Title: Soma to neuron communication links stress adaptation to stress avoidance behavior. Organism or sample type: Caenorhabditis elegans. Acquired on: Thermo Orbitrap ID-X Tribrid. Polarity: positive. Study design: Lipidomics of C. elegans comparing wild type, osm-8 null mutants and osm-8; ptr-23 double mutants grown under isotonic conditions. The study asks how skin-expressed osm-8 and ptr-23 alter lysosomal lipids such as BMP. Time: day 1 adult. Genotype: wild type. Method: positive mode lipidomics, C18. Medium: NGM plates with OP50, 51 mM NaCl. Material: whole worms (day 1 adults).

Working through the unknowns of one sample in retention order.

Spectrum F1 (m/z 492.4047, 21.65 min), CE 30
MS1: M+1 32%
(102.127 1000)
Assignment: Ion formula probably C30H54NO4+.
Assigned peaks: m/z 102.127 C6H16N+

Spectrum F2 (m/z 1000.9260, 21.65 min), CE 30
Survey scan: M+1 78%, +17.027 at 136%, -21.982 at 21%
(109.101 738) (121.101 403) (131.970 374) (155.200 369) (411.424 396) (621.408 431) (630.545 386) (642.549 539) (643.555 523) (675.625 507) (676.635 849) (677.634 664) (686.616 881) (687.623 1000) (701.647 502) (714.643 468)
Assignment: Ion formula probably C64H122NO6+.

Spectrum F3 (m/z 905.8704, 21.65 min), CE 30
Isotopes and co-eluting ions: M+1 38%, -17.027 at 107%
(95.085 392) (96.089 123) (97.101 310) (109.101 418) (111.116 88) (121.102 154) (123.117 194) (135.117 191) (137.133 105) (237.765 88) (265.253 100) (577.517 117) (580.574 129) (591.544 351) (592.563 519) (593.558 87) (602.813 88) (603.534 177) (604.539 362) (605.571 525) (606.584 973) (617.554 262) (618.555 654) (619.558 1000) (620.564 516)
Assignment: Ion formula probably C58H114NO5+. What was isolated is the M+1 isotope of that ion.

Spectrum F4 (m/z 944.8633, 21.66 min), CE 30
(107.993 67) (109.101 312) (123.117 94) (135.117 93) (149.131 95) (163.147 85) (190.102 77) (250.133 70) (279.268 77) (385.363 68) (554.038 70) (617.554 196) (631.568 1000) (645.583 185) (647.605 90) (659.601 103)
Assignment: The ion is C60H114NO6+. A better scan would help confirm this. The spectrum may be mixed.

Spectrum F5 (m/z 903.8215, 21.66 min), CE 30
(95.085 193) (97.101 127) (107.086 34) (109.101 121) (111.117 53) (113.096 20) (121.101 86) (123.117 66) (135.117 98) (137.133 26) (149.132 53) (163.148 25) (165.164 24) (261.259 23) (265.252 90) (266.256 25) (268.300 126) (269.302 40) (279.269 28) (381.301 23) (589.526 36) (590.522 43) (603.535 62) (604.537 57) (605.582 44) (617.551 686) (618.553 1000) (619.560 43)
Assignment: The ion is C57H108NO6+. What was isolated is the M+1 isotope of that ion. The spectrum may be mixed.

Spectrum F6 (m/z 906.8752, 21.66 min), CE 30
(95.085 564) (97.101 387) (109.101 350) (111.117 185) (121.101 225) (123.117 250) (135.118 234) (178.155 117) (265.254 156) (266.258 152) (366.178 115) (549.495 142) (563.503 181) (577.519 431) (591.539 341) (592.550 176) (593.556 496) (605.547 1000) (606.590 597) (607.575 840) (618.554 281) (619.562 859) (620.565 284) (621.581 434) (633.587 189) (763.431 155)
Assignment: Ion formula probably C58H114NO5+. What was isolated is the M+2 isotope of that ion. The spectrum may be mixed.

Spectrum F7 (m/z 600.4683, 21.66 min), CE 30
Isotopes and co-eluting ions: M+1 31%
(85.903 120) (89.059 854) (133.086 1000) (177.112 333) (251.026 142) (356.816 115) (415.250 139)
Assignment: [M+NH4]+ of C30H62O10; probably Polidocanol, CCCCCCCCCCCCOCCOCCOCCOCCOCCOCCOCCOCCOCCO or a near isomer.
Assigned peaks: m/z 89.059 C4H9O2+ | m/z 133.086 C6H13O3+ | m/z 177.112 C8H17O4+
Candidates for C30H62O10 [M+NH4]+, with the chance of each: Polidocanol, CCCCCCCCCCCCOCCOCCOCCOCCOCCOCCOCCOCCOCCO 0.84 | something else 0.16

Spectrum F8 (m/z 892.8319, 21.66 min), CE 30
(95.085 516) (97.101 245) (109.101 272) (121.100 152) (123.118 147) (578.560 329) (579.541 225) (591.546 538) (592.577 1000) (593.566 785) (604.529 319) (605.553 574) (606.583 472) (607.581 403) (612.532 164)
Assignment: The ion is C56H110NO6+. A better scan would help confirm this. The spectrum may be mixed.

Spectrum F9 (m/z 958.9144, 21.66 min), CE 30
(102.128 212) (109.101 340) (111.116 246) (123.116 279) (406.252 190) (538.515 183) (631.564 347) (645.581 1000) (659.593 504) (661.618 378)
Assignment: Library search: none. Formula: undetermined. Low-mass fragments fit 123.116 C9H15+, 111.116 C8H15+, 109.101 C8H13+, 102.128 C6H16N+. The spectrum may be mixed.

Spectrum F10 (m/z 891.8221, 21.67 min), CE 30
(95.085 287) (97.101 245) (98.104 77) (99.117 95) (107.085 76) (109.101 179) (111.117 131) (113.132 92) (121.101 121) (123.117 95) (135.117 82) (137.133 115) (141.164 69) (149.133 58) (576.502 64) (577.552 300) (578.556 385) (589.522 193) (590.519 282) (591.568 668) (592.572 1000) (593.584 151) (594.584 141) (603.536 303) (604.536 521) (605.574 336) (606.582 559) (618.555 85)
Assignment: The ion is C56H108NO6+. What was isolated is the M+1 isotope of that ion. The spectrum may be mixed.

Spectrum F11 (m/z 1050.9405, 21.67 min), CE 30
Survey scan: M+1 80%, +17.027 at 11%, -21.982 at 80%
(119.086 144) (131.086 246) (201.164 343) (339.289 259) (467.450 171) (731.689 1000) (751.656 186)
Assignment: Ion formula probably C68H124NO6+.
Assigned peaks: m/z 119.086 C9H11+ | m/z 131.086 C10H11+ | m/z 201.164 C15H21+ | m/z 339.289 C21H39O3+ | m/z 731.689 C48H91O4+

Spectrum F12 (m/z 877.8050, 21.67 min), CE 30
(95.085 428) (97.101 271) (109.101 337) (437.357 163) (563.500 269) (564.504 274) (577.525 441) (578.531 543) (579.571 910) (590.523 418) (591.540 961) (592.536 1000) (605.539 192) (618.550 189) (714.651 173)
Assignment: The ion is C55H106NO6+. What was isolated is the M+1 isotope of that ion. The spectrum may be mixed.

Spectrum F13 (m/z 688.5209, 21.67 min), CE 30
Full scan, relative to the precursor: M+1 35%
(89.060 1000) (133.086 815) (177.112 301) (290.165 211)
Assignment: Tentatively CCCCCCCCCCCCOCCOCCOCCOCCOCCOCCOCCOCCOCCOCCOCCO or a related isomer (C34H70O12, [M+NH4]+). Class: Organooxygen compounds.
Assigned peaks: m/z 89.060 C4H9O2+ | m/z 133.086 C6H13O3+ | m/z 177.112 C8H17O4+ | m/z 290.165 C21H22O+•
Candidates for C34H70O12 [M+NH4]+, with the chance of each: CCCCCCCCCCCCOCCOCCOCCOCCOCCOCCOCCOCCOCCOCCOCCO 0.69 | something else 0.31

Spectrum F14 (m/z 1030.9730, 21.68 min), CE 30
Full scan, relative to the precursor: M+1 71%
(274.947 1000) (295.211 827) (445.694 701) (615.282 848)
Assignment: Ion formula probably C66H128NO6+. A better scan would help confirm this. Much of the strong signal is not assigned to this ion.

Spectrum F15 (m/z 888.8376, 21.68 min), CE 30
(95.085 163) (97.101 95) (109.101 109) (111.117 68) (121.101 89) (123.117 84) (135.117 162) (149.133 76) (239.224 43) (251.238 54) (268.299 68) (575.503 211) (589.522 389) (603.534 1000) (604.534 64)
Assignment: Ion formula probably C57H110NO5+. The spectrum may be mixed.
Assigned peaks: m/z 95.085 C7H11+ | m/z 97.101 C7H13+ | m/z 109.101 C8H13+ | m/z 111.117 C8H15+ | m/z 121.101 C9H13+ | m/z 123.117 C9H15+ | m/z 135.117 C10H15+ | m/z 149.133 C11H17+ | m/z 268.299 C18H38N+ | m/z 575.503 C37H67O4+ | m/z 603.534 C39H71O4+
